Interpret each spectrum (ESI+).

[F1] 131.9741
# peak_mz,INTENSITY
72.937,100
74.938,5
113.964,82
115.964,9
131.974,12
Likely inorganic or metal-containing ion. Eluted at 1336 s.

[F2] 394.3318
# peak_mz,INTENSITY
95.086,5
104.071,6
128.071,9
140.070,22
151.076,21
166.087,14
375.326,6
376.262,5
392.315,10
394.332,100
Tentative composition C24H44NO3+. A better scan would help confirm this. Eluted at 1094 s.
Fragment ions: 95.086 C7H11+; 104.071 C4H10NO2+; 128.071 C6H10NO2+; 140.070 C7H10NO2+; 151.076 C9H11O2+; 166.087 C9H12NO2+; 394.332 C24H44NO3+ precursor
Ranked candidates for C24H43NO3 [M+H]+: CCC(C)CC(C)CCCCCCCCCCCC(O)=C1C(=O)CN(C)C1=O, p=0.06; 1-(2-hydroxyethyl)-3-octadec-1-enylpyrrole-2,5-diol, CCCCCCCCCCCCCCCCC=Cc1cc(O)n(CCO)c1O, p=0.06; something else, p=0.88

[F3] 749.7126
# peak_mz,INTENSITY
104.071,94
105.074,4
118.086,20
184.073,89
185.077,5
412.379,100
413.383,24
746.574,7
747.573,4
Small ions: 118.086 C5H12NO2+, 104.071 C4H10NO2+. Ranked ion formulas (unconfirmed): C47H93N2O4+ (score 0.15, explains 75%). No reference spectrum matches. Eluted at 1086 s.

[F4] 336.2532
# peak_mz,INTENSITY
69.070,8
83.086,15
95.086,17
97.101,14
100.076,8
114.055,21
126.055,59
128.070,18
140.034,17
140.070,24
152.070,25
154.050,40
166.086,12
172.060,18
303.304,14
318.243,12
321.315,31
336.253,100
Likely formula C20H33NO3 ([M+H]+, ion C20H34NO3+). Eluted at 1485 s.
Fragment ions: 69.070 C5H9+; 83.086 C6H11+; 95.086 C7H11+; 97.101 C7H13+; 100.076 C5H10NO+; 114.055 C5H8NO2+; 126.055 C6H8NO2+; 128.070 C6H10NO2+; 140.034 C6H6NO3+; 140.070 C7H10NO2+; 152.070 C8H10NO2+; 154.050 C7H8NO3+; 166.086 C9H12NO2+; 318.243 C20H32NO2+; 336.253 C20H34NO3+ precursor

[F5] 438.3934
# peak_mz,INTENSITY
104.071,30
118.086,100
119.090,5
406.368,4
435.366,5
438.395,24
A weak lead: FA 22:1 amide of valine, C27H51NO3, [M+H]+. Eluted at 1097 s.
Fragment ions: 104.071 C4H10NO2+; 118.086 C5H12NO2+; 406.368 C26H48NO2+; 438.395 C27H52NO3+ precursor

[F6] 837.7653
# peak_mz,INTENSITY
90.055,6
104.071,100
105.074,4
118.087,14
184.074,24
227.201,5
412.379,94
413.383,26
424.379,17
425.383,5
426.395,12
Small ions: 118.087 C5H12NO2+, 104.071 C4H10NO2+, 90.055 C3H8NO2+. Formula: undetermined. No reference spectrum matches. Eluted at 1082 s.

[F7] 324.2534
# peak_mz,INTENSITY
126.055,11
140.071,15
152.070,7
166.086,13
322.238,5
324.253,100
Likely formula C19H33NO3 ([M+H]+, ion C19H34NO3+). Eluted at 1464 s.
Fragment ions: 126.055 C6H8NO2+; 140.071 C7H10NO2+; 152.070 C8H10NO2+; 166.086 C9H12NO2+; 324.253 C19H34NO3+ precursor
Ranked candidates for C19H33NO3 [M+H]+: melophlin B, CCCCCCCCC(C)CCC(O)=C1C(=O)C(C)N(C)C1=O, p=0.05; CC(C)CCCCCCCCCCC(O)=C1C(=O)CN(C)C1=O, p=0.05; Melophlin C, CCCCCCCC(C)CCCC(O)=C1C(=O)C(C)N(C)C1=O, p=0.04; something else, p=0.86

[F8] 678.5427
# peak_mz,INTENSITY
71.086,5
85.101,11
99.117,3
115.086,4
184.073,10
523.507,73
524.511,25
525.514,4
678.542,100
Small ions: 85.101 C6H13+, 71.086 C5H11+. Formula: undetermined. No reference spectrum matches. Eluted at 1483 s.

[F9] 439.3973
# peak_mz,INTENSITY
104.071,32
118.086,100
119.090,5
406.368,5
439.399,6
A weak lead: FA 22:1 amide of valine, C27H51NO3, [M+H]+. The selected precursor is its M+1 isotope peak. Eluted at 1096 s.

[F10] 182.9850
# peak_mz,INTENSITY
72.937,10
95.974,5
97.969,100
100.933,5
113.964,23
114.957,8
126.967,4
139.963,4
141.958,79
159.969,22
Likely inorganic or metal-containing ion. Eluted at 1339 s.

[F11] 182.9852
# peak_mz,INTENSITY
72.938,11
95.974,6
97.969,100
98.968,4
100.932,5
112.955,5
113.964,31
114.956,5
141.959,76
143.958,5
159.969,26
Likely inorganic or metal-containing ion. Eluted at 1342 s.

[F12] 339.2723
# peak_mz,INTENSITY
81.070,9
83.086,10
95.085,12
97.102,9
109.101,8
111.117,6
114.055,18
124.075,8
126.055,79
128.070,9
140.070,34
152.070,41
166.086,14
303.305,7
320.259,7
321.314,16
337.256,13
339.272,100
Likely formula C20H35NO3 ([M+H]+, ion C20H36NO3+). The selected precursor is its M+1 isotope peak. Eluted at 1494 s.

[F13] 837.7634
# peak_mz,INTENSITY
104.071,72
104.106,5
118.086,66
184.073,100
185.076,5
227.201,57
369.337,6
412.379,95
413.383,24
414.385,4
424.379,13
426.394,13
Small ions: 118.086 C5H12NO2+, 104.071 C4H10NO2+. Formula: undetermined. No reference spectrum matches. Eluted at 1087 s.

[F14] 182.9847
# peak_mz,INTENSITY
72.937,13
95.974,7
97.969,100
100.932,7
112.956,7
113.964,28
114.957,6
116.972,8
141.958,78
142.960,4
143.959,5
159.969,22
Likely inorganic or metal-containing ion. Eluted at 1340 s.

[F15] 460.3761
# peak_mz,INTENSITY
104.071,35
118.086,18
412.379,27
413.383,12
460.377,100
A weak lead: FA 22:1 amide of valine, C27H51NO3, [M+Na]+. Another ion of the same compound would help confirm this. Eluted at 1099 s.
Fragment ions: 104.071 C4H10NO2+; 118.086 C5H12NO2+; 412.379 C25H50NO3+; 460.377 C27H51NNaO3+ precursor

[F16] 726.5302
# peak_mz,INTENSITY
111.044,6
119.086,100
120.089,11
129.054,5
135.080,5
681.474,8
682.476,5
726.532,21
Small ions: 119.086 C9H11+, 111.044 C6H7O2+. Ranked ion formulas (unconfirmed): C44H72NO7+ (score 0.35, explains 87%). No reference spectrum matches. Eluted at 1124 s.

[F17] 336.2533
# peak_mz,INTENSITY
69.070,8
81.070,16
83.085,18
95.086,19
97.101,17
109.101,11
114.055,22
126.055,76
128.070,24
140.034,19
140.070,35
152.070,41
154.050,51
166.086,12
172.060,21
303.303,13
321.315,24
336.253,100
Likely formula C20H33NO3 ([M+H]+, ion C20H34NO3+). Eluted at 1488 s.
Fragment ions: 69.070 C5H9+; 81.070 C6H9+; 83.085 C6H11+; 95.086 C7H11+; 97.101 C7H13+; 109.101 C8H13+; 114.055 C5H8NO2+; 126.055 C6H8NO2+; 128.070 C6H10NO2+; 140.034 C6H6NO3+; 140.070 C7H10NO2+; 152.070 C8H10NO2+; 154.050 C7H8NO3+; 166.086 C9H12NO2+; 336.253 C20H34NO3+ precursor

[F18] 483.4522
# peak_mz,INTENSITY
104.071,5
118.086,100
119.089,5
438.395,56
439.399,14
Mass differences fit C2H7N to 438.395. Small ions: 118.086 C5H12NO2+. Ranked ion formulas (unconfirmed): C29H59N2O3+ (score 0.21, explains 85%). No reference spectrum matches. Eluted at 1092 s.

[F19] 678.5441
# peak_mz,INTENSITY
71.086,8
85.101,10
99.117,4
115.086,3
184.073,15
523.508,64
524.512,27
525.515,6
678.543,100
Small ions: 115.086 C5H11N2O+, 99.117 C7H15+, 85.101 C6H13+, 71.086 C5H11+. Formula: undetermined. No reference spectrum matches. Eluted at 1481 s.

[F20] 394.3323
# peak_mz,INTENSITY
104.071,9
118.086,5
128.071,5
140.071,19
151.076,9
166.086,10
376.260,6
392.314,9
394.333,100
Tentative composition C24H44NO3+. A better scan would help confirm this. Eluted at 1092 s.
Fragment ions: 104.071 C4H10NO2+; 118.086 C5H12NO2+; 128.071 C6H10NO2+; 140.071 C7H10NO2+; 151.076 C9H11O2+; 166.086 C9H12NO2+; 394.333 C24H44NO3+ precursor
Ranked candidates for C24H43NO3 [M+H]+: CCC(C)CC(C)CCCCCCCCCCCC(O)=C1C(=O)CN(C)C1=O, p=0.05; 1-(2-hydroxyethyl)-3-octadec-1-enylpyrrole-2,5-diol, CCCCCCCCCCCCCCCCC=Cc1cc(O)n(CCO)c1O, p=0.05; something else, p=0.90

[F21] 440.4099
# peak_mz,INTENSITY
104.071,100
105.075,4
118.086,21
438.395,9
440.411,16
Likely formula C27H53NO3 ([M+H]+, ion C27H54NO3+). Eluted at 1104 s.
Fragment ions: 104.071 C4H10NO2+; 118.086 C5H12NO2+; 440.411 C27H54NO3+ precursor

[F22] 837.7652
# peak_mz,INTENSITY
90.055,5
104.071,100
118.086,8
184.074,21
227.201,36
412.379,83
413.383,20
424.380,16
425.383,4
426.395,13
Small ions: 118.086 C5H12NO2+, 104.071 C4H10NO2+. Formula: undetermined. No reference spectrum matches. Eluted at 1084 s.

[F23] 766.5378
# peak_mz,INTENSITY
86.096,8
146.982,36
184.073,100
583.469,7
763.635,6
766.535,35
Tentative composition C41H78NNaO8P+. Eluted at 1301 s.
Fragment ions: 86.096 C5H12N+; 146.982 C2H5NaO4P+; 766.535 C41H78NNaO8P+ precursor

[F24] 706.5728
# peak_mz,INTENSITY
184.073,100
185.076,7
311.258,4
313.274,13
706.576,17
Likely the lipid PC O-31:0 (C39H80NO7P, [M+H]+). Eluted at 1465 s.
Fragment ions: 184.073 C5H15NO4P+; 311.258 C19H35O3+; 313.274 C19H37O3+; 706.576 C39H81NO7P+ precursor

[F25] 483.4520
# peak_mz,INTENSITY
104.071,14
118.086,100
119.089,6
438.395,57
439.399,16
Mass differences fit C2H7N to 438.395. Small ions: 118.086 C5H12NO2+, 104.071 C4H10NO2+. Ranked ion formulas (unconfirmed): C29H59N2O3+ (score 0.23, explains 86%). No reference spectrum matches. Eluted at 1088 s.

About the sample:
Organism or sample type: Melophlus (sponge)
Study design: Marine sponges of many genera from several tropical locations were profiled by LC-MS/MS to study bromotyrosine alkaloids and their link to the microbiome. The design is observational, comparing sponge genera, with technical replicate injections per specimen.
Run details: setting: Guam; method: C18 reversed phase, positive ESI, Bruker ImpactII Qq-TOF; extract: dichloromethane-methanol (1:1); material: frozen sponge tissue
Title: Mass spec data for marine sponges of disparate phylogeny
Keywords: Marine sponge, Natural products
Accession: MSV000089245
